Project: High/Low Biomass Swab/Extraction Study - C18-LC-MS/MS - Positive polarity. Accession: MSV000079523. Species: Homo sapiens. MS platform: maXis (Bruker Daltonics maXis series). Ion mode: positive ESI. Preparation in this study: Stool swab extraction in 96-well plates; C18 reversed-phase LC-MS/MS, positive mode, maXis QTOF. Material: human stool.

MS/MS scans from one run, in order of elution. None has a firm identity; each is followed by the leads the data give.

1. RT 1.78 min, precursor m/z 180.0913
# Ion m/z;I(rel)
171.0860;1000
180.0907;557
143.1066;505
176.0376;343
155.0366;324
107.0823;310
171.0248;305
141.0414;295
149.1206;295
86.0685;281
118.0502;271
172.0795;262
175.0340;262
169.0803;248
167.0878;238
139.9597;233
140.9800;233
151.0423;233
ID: No confident formula. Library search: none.

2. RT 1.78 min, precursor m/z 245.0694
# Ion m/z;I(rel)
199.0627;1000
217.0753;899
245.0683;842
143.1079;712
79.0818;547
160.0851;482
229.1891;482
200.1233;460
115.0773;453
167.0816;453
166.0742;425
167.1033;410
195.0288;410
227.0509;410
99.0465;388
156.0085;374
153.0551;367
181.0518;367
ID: Neutral losses: CO to 217.0753, CH2O2 to 199.0627, CH2O2 + H2O to 181.0518. No confident formula. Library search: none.

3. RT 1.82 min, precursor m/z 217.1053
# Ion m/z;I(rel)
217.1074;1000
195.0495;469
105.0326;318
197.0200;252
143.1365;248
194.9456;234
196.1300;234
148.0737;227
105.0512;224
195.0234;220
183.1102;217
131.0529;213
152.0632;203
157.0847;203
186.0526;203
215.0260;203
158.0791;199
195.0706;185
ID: Neutral losses: C2H4O2 to 157.0847. No confident formula. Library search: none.

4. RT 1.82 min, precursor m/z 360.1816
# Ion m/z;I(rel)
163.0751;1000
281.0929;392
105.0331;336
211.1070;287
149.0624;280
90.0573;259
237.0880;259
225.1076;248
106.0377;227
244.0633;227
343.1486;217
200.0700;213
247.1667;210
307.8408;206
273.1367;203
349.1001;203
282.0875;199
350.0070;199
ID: Ion formula probably C20H26NO5+. This scan alone may not settle the call. Some main peaks are unassigned, so the spectrum may be mixed.

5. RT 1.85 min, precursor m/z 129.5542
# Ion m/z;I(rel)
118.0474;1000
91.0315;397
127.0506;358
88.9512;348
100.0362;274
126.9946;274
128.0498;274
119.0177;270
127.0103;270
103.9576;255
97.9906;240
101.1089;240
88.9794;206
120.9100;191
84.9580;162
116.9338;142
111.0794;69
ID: No confident formula. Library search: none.

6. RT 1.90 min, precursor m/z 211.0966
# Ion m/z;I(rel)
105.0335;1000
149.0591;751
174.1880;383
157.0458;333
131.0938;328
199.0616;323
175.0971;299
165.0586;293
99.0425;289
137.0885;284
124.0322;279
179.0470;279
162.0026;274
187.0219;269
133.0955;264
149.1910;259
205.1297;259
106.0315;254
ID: Likely formula C11H14O4 ([M+H]+, ion C11H15O4+). Some main peaks are unassigned, so the spectrum may be mixed.

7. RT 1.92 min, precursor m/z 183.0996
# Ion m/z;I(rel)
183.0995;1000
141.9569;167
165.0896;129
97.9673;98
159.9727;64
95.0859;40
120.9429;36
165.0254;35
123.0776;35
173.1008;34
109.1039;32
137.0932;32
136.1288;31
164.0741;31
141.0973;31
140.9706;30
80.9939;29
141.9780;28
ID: Neutral losses: H2O to 165.0896, CH2O2 to 137.0932, C2H4O2 to 123.0776. No confident formula. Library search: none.

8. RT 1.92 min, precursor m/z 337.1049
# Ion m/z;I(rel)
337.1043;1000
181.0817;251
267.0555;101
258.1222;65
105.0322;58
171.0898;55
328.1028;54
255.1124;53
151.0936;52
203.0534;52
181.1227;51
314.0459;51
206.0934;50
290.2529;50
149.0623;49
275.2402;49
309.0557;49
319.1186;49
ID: Ion formula probably C18H18NaO5+. Another ion of the same compound would help confirm this.

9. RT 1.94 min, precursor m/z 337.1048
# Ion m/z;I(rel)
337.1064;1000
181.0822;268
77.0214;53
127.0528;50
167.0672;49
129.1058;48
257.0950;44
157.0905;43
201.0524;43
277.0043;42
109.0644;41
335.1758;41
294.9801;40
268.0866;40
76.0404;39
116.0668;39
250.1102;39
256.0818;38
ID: Ion formula probably C18H18NaO5+. Another ion of the same compound would help confirm this.

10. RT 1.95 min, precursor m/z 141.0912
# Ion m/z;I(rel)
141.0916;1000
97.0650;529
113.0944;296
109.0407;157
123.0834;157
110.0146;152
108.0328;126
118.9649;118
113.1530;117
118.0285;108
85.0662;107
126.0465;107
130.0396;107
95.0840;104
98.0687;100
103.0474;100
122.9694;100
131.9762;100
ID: Composition C8H13O2+; not identified further.

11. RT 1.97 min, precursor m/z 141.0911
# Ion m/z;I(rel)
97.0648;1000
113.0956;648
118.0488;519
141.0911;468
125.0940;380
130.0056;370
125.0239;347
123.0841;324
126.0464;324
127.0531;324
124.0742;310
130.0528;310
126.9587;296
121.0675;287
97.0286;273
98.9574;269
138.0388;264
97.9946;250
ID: Composition C8H13O2+; not identified further. Some main peaks are unassigned, so the spectrum may be mixed.

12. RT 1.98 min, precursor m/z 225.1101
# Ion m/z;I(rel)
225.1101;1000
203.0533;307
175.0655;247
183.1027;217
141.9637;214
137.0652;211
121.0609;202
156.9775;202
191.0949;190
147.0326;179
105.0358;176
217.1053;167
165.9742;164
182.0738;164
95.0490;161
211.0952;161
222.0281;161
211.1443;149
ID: Ion formula probably C10H18NaO4+. This spectrum alone may not be enough to confirm it. Some main peaks are unassigned, so the spectrum may be mixed.

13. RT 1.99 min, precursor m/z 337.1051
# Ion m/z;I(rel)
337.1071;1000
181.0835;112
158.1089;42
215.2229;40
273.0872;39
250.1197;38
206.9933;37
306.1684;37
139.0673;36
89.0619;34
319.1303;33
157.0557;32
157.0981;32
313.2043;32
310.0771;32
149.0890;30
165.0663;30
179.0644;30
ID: Ion formula probably C18H18NaO5+. Another ion of the same compound would help confirm this.

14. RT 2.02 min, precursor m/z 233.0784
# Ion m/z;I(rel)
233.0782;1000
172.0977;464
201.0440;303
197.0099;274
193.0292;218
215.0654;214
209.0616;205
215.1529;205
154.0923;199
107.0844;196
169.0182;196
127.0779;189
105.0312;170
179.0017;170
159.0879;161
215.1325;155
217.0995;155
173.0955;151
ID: Composition C11H14NaO4+; not identified further. Another ion of the same compound would help confirm this. Some main peaks are unassigned, so the spectrum may be mixed.

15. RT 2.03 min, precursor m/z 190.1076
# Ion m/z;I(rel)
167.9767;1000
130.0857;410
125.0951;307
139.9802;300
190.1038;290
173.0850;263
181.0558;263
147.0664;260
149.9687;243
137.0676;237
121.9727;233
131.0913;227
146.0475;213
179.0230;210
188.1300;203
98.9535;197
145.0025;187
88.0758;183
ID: Ion formula probably C8H16NO4+. Some main peaks are unassigned, so the spectrum may be mixed.

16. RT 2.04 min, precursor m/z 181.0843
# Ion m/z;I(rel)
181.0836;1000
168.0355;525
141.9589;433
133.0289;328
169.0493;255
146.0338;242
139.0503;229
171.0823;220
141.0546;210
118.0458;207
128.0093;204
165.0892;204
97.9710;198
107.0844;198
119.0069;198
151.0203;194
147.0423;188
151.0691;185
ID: Ion formula probably C8H14NaO3+. Another ion of the same compound would help confirm this. Some main peaks are unassigned, so the spectrum may be mixed.

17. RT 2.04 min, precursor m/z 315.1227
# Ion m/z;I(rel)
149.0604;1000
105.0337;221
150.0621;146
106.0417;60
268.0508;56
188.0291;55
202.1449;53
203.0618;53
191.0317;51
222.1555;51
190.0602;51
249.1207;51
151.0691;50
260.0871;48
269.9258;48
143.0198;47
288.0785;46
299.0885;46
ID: Tentatively Diethylene glycol dibenzoate, O=C(OCCOCCOC(=O)c1ccccc1)c1ccccc1 (C18H18O5, [M+H]+).
Fragment ions: 105.0337 = C7H5O+; 149.0604 = C9H9O2+
Possible structures for C18H18O5 [M+H]+ (probability): Diethylene glycol dibenzoate, O=C(OCCOCCOC(=O)c1ccccc1)c1ccccc1 0.54; none of these 0.46

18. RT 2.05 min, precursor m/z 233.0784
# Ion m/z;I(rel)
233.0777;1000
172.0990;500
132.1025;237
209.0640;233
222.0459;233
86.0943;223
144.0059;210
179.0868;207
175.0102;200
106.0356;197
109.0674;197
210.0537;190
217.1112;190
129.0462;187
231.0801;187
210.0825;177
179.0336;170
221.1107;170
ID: Ion formula probably C11H14NaO4+. Another ion of the same compound would help confirm this. Some main peaks are unassigned, so the spectrum may be mixed.

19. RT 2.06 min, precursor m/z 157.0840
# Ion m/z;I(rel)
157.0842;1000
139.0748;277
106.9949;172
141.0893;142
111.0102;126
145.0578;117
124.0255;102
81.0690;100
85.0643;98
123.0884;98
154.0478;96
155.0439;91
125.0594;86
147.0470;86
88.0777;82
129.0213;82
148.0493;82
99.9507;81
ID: Ion formula probably C6H14NaO3+. Another ion of the same compound would help confirm this.

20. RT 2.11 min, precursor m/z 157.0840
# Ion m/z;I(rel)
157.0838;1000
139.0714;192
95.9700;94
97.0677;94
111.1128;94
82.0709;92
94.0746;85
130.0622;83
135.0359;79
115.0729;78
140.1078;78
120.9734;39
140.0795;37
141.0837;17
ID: Ion formula probably C6H14NaO3+. Another ion of the same compound would help confirm this.

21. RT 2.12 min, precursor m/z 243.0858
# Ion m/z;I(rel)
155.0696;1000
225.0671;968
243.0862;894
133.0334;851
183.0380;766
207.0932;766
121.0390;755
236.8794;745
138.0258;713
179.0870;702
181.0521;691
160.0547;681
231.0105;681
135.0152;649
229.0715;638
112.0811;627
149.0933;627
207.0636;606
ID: Ion formula probably C11H15O6+. This scan alone may not settle the call. Some main peaks are unassigned, so the spectrum may be mixed.

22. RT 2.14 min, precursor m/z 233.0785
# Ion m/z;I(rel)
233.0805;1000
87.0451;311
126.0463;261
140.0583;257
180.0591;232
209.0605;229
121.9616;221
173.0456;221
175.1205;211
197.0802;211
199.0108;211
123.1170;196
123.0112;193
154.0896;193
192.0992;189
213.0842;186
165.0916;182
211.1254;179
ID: Ion formula probably C11H14NaO4+. Another ion of the same compound would help confirm this. Some main peaks are unassigned, so the spectrum may be mixed.

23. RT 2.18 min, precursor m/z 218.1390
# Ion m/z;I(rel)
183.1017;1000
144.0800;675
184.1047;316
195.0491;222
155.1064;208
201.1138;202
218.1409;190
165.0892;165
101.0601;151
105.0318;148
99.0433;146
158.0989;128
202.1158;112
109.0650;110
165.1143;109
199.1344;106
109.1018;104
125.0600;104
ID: Composition C10H20NO4+; not identified further.

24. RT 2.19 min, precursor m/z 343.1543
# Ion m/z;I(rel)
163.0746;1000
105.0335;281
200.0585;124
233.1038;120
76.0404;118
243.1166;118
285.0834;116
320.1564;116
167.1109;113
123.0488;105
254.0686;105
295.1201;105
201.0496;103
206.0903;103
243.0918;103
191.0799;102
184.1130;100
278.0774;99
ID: Ion formula probably C20H23O5+. This scan alone may not settle the call. Some main peaks are unassigned, so the spectrum may be mixed.

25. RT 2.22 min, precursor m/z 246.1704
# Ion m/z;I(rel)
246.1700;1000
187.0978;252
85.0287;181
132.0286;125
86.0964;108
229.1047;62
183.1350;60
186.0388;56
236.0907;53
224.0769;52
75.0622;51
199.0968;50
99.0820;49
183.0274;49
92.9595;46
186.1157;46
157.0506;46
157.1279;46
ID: Ion formula probably C12H24NO4+.
